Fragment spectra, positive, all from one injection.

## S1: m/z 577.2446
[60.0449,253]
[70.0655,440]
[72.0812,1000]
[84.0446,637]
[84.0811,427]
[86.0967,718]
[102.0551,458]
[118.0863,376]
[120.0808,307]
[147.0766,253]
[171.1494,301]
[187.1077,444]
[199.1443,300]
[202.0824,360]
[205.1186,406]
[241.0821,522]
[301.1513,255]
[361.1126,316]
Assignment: Formula candidates: C21H41N2O16+, score 0.09. Small ions: 118.0863 C5H12NO2+, 102.0551 C4H8NO2+, 86.0967 C5H12N+, 84.0811 C5H10N+, 84.0446 C4H6NO+, 72.0812 C4H10N+, 70.0655 C4H8N+, 60.0449 C2H6NO+. Commonly read as 84.0811 (lysine or pipecolate immonium), 84.0446 (glutamate or glutamine fragment), 70.0655 (proline immonium), though other structures fit. Retention time: 0.5 min.

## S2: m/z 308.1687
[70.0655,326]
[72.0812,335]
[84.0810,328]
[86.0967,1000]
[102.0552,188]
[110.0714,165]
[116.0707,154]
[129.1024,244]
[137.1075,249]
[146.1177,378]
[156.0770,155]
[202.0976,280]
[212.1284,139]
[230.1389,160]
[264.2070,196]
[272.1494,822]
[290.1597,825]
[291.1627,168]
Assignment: Tentative composition C13H26NO7+. Retention time: 1.0 min.
Peaks:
70.0655 C4H8N+
72.0812 C4H10N+
84.0810 C5H10N+
86.0967 C5H12N+
102.0552 C4H8NO2+
116.0707 C5H10NO2+ (C8H16O5 lost)
146.1177 C7H16NO2+ (C6H10O5 lost)
212.1284 C11H18NO3+ (C2H8O4 lost)
230.1389 C11H20NO4+ (C2H6O3 lost)
272.1494 C13H22NO5+ (2 H2O lost)
290.1597 C13H24NO6+ (H2O lost)

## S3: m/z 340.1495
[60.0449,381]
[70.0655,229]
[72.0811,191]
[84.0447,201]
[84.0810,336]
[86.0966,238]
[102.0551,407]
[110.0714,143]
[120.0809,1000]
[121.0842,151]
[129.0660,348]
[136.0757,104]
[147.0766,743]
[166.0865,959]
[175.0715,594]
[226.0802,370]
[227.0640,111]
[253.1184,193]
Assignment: [M+H]+ of C15H21N3O6; a weak lead is Ser-Ser-Phe, NC(CO)C(=O)NC(CO)C(=O)NC(Cc1ccccc1)C(=O)O or something close to it. Class: Polypeptides. Retention time: 1.0 min.
Peaks:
60.0449 C2H6NO+
70.0655 C4H8N+
72.0811 C4H10N+
84.0447 C4H6NO+
84.0810 C5H10N+
86.0966 C5H12N+
102.0551 C4H8NO2+
110.0714 C5H8N3+
129.0660 C5H9N2O2+
136.0757 C8H10NO+
147.0766 C5H11N2O3+ (C10H11NO3 lost)
166.0865 C9H12NO2+ (C6H10N2O4 lost)
175.0715 C6H11N2O4+ (C9H11NO2 lost)
253.1184 C12H17N2O4+ (C3H5NO2 lost)
Candidates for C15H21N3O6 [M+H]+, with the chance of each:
Ser-Ser-Phe, NC(CO)C(=O)NC(CO)C(=O)NC(Cc1ccccc1)C(=O)O 60%
not listed 40%

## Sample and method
Species: Mus musculus
Acquired on: QExactive
Sample metadata: strain: DBA/2J; material: feces; time: 2 weeks
Dataset: Mouse Paroxetine administration
MassIVE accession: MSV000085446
